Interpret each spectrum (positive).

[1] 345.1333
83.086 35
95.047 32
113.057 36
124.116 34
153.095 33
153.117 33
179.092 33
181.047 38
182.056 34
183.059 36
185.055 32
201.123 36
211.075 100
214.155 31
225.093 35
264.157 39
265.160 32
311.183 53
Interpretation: Tentative composition C19H21O6+. A better scan would help confirm this. Some main peaks are unassigned, so the spectrum may be mixed. Observed at 2.8 min.

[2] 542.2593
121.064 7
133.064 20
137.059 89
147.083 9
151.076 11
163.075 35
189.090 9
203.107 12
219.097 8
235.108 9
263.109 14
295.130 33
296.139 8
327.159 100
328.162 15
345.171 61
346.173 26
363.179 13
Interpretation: Ion formula C26H40NO11+; adduct and structure open. Estimated probability 0.99. Observed at 3.1 min.
Peak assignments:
  121.064 C8H9O+
  133.064 C9H9O+
  137.059 C8H9O2+
  151.076 C9H11O2+
  163.075 C10H11O2+
  189.090 C12H13O2+
  203.107 C13H15O2+
  295.130 C19H19O3+
  345.171 C20H25O5+
  363.179 C20H27O6+

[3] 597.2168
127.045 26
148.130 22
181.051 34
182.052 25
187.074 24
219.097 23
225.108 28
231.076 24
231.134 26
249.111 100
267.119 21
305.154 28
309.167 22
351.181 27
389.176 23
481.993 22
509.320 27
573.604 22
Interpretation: Tentative composition C28H37O14+. Another ion of the same compound would help confirm this. Some main peaks are unassigned, so the spectrum may be mixed. Observed at 3.0 min.

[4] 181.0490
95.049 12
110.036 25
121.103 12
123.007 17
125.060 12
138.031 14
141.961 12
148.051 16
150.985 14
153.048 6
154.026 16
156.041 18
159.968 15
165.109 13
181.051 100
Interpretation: Tentative composition C9H9O4+. Estimated probability 0.68. Observed at 2.9 min.
Peak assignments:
  95.049 C6H7O+ (C3H2O3 lost)
  125.060 C7H9O2+ (C2O2 lost)
  181.051 C9H9O4+ precursor
Structure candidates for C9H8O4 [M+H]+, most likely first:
  COc1cc(C=O)cc2c1OCO2, p=0.10
  6-hydroxy-5-methoxy-1-benzofuran-3-one, COc1cc2c(cc1O)OCC2=O, p=0.05
  7-hydroxy-5-methoxy-1-benzofuran-3-one, COc1cc(O)c2c(c1)C(=O)CO2, p=0.05
  none of these, p=0.80

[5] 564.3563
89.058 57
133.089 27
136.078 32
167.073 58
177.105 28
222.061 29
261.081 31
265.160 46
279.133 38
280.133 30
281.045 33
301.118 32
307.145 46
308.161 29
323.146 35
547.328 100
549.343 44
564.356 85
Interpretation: Tentative composition C24H54NO13+. A better scan would help confirm this. Observed at 2.9 min.

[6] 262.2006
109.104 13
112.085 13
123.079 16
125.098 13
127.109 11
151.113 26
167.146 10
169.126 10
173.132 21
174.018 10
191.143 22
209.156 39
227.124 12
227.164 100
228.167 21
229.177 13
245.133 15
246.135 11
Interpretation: Tentative composition C13H28NO4+. A better scan would help confirm this. Estimated probability 0.73. Observed at 3.0 min.
Peak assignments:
  123.079 C8H11O+
  151.113 C10H15O+
  173.132 C13H17+ (H11NO4 lost)
  191.143 C13H19O+ (H9NO3 lost)
  227.164 C13H23O3+ (H2O + NH3 lost)

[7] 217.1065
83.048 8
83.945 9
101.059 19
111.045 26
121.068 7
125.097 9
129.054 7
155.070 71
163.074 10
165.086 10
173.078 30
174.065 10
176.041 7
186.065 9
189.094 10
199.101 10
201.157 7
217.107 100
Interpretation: Tentative composition C9H14N4NaO+. Observed at 2.8 min.

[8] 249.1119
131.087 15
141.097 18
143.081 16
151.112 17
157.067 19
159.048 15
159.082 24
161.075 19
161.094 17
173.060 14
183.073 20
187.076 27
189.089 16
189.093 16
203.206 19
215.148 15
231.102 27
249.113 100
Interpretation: Ion formula C14H17O4+; adduct and structure open. Some main peaks are unassigned, so the spectrum may be mixed. Observed at 2.8 min.

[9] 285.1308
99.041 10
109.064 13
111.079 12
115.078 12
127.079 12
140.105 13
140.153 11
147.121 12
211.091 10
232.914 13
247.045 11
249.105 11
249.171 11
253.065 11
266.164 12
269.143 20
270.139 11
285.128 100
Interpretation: Ion formula C12H22NaO6+; adduct and structure open. Another ion of the same compound would help confirm this. Some main peaks are unassigned, so the spectrum may be mixed. Observed at 3.0 min.

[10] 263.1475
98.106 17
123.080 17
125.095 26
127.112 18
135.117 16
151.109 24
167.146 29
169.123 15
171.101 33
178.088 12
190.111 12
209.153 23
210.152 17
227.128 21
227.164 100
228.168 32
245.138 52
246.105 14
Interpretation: Ion formula C12H23O6+; adduct and structure open. A better scan would help confirm this. Some main peaks are unassigned, so the spectrum may be mixed. Observed at 3.0 min.

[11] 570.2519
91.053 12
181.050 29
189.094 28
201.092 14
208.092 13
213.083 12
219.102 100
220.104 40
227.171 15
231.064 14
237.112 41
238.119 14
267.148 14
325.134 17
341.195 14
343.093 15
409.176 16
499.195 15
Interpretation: C27H40NO12+; most likely C27H36O12 as [M+NH4]+. No structure assigned. A better scan would help confirm this. Estimated probability 0.90. Observed at 2.8 min.
Peak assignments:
  181.050 C9H9O4+
  201.092 C13H13O2+
  219.102 C13H15O3+
  231.064 C13H11O4+
  237.112 C13H17O4+
  341.195 C18H29O6+
  499.195 C27H31O9+ (H9NO3 lost)
Structure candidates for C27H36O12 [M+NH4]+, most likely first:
  5'-Methoxyisolariciresinol 3alpha-O-beta-glucopyranoside, COc1cc2c(cc1O)C(c1cc(OC)c(O)c(OC)c1)C(COC1OC(CO)C(O)C(O)C1O)C(CO)C2, p=0.06
  COc1cc2c(cc1O)C(c1cc(OC)c(O)c(OC)c1)C(CO)C(COC1OC(CO)C(O)C(O)C1O)C2, p=0.04
  none of these, p=0.90

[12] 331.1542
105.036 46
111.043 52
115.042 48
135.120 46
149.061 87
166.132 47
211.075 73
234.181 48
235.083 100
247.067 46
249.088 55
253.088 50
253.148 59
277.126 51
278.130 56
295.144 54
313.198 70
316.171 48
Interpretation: Tentative composition C19H23O5+. A better scan would help confirm this. Some main peaks are unassigned, so the spectrum may be mixed. Observed at 3.0 min.

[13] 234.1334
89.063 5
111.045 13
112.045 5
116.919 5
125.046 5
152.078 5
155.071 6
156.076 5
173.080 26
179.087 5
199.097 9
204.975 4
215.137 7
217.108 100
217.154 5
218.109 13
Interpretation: [M+NH4]+ of C10H16O5; best candidate, uncertain: Lactone G (AA-DEG), O=C1CCCCC(=O)OCCOCCO1. A better scan would help confirm this. Estimated probability 0.60. Observed at 2.8 min.
Peak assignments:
  111.045 C6H7O2+
  125.046 C3H9O5+
  155.071 C8H11O3+ (C2H9NO2 lost)
  173.080 C8H13O4+ (C2H7NO lost)
  199.097 C10H15O4+ (H2O + NH3 lost)
  217.108 C10H17O5+ (NH3 lost)
Structure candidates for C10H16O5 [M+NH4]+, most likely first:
  Lactone G (AA-DEG), O=C1CCCCC(=O)OCCOCCO1, p=0.60
  6-(2-ethenoxyethoxy)-6-oxohexanoic acid, C=COCCOC(=O)CCCCC(=O)O, p=0.03
  none of these, p=0.37

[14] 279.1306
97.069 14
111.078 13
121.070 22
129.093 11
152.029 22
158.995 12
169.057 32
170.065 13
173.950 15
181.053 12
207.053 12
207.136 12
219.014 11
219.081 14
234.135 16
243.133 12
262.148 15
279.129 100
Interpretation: Ion formula C12H20N2NaO4+; adduct and structure open. A better scan would help confirm this. Observed at 2.9 min.

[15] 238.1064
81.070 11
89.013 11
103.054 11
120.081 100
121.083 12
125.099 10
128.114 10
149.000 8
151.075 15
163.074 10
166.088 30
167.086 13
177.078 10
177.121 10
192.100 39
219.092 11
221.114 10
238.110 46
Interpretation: [M+H]+ of C12H15NO4; best candidate, uncertain: N-lactoyl-phenylalanine, CC(O)C(=O)NC(Cc1ccccc1)C(=O)O. Estimated probability 0.57. Observed at 2.9 min.
Peak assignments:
  81.070 C6H9+
  103.054 C8H7+
  120.081 C8H10N+
  151.075 C9H11O2+ (C3H5NO2 lost)
  163.074 C10H11O2+ (C2H5NO2 lost)
  238.110 C12H16NO4+ precursor
Structure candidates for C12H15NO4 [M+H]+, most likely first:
  N-lactoyl-phenylalanine, CC(O)C(=O)NC(Cc1ccccc1)C(=O)O, p=0.57
  2-[(2-methoxyacetyl)amino]-3-phenylpropanoic acid, COCC(=O)NC(Cc1ccccc1)C(=O)O, p=0.08
  2-(ethoxycarbonylamino)-3-phenylpropanoic acid, CCOC(=O)NC(Cc1ccccc1)C(=O)O, p=0.04
  none of these, p=0.31

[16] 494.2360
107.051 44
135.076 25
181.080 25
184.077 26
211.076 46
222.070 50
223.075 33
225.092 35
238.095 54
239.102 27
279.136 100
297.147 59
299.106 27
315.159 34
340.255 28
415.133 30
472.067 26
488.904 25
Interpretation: Tentative composition C25H36NO9+. A better scan would help confirm this. Some main peaks are unassigned, so the spectrum may be mixed. Observed at 2.9 min.

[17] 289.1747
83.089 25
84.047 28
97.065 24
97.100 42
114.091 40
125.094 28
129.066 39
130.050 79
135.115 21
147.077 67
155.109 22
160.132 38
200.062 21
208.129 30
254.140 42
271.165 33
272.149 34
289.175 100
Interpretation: Tentative composition C13H25N2O5+. Estimated probability 0.57. Observed at 2.8 min.
Peak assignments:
  97.065 C6H9O+
  97.100 C7H13+
  114.091 C6H12NO+
  129.066 C5H9N2O2+
  130.050 C5H8NO3+
  135.115 C10H15+
  147.077 C5H11N2O3+
  160.132 C8H18NO2+
  254.140 C13H20NO4+ (H2O + NH3 lost)
  271.165 C13H23N2O4+ (H2O lost)
  272.149 C13H22NO5+ (NH3 lost)
  289.175 C13H25N2O5+ precursor
Structure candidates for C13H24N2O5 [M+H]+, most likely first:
  5-amino-2-(3-hydroxyoctanoylamino)-5-oxopentanoic acid, CCCCCC(O)CC(=O)NC(CCC(N)=O)C(=O)O (in silico), p=0.10
  CCCCC(C)(O)CC(=O)NC(CCC(N)=O)C(=O)O, p=0.04
  none of these, p=0.86

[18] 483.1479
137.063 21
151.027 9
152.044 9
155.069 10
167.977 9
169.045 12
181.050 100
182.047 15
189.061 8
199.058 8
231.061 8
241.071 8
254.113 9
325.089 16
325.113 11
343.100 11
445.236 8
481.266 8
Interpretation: Tentative composition C22H27O12+. Another ion of the same compound would help confirm this. Estimated probability 0.80. Observed at 2.9 min.
Peak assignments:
  155.069 C8H11O3+
  181.050 C9H9O4+
  241.071 C11H13O6+
  325.089 C15H17O8+
  325.113 C12H21O10+
  343.100 C15H19O9+

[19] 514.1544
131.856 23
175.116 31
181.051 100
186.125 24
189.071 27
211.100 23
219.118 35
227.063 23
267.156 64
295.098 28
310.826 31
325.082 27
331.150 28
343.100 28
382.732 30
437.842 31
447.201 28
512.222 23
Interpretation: Tentative composition C22H28NO13+. A better scan would help confirm this. Observed at 3.0 min.

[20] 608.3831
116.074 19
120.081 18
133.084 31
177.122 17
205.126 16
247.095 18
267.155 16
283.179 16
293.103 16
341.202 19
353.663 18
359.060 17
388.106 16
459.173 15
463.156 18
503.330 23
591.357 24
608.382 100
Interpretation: Tentative composition C26H58NO14+. A better scan would help confirm this. Observed at 3.0 min.

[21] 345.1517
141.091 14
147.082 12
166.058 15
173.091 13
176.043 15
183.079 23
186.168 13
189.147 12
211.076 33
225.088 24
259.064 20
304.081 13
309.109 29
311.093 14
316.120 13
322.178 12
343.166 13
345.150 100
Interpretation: Ion formula C14H26NaO8+; adduct and structure open. Another ion of the same compound would help confirm this. Some main peaks are unassigned, so the spectrum may be mixed. Observed at 2.8 min.

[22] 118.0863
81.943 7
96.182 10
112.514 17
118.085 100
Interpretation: Tentative composition C5H12NO2+. A better scan would help confirm this. Observed at 3.0 min.

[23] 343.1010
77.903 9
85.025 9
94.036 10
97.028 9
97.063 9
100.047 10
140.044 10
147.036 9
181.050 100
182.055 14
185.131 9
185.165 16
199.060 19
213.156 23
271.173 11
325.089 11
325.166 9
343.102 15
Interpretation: Tentative composition C15H19O9+. A better scan would help confirm this. Estimated probability 0.82. Observed at 2.9 min.
Peak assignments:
  97.028 C5H5O2+
  181.050 C9H9O4+
  199.060 C9H11O5+
  325.089 C15H17O8+ (H2O lost)
  343.102 C15H19O9+ precursor

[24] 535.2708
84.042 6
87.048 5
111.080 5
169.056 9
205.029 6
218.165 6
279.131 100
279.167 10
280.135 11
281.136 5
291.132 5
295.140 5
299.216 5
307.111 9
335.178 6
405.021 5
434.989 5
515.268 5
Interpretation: Tentative composition C24H40N4NaO8+. A better scan would help confirm this. Estimated probability 0.75. Observed at 2.9 min.
Peak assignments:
  84.042 C2H7NNaO+
  111.080 C7H11O+
  218.165 C13H20N3+
  299.216 C15H32NaO4+

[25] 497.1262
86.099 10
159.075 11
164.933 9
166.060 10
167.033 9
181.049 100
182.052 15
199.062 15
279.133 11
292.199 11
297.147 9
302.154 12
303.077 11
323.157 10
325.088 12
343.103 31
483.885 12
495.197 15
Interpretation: Tentative composition C22H25O13+. A better scan would help confirm this. Estimated probability 0.83. Observed at 3.0 min.
Peak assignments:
  167.033 C8H7O4+
  181.049 C9H9O4+
  297.147 C19H21O3+
  343.103 C15H19O9+
Structure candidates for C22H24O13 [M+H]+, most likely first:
  COc1cc(C(=O)OCC2OC(Oc3ccc(O)c(C(=O)O)c3)C(O)C(O)C2O)cc(OC)c1O, p=0.09
  COc1cc(C(=O)OCC2OC(Oc3cc(C(=O)O)ccc3O)C(O)C(O)C2O)cc(OC)c1O, p=0.05
  none of these, p=0.86

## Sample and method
Organism or sample type: Homo sapiens
Mass spectrometer: maXis
This injection: clinical group: healthy; time: week 6.5; method: C18 positive ESI, maXis Q-TOF; treatment: common beauty products applied; material: skin swab, Face
Dataset: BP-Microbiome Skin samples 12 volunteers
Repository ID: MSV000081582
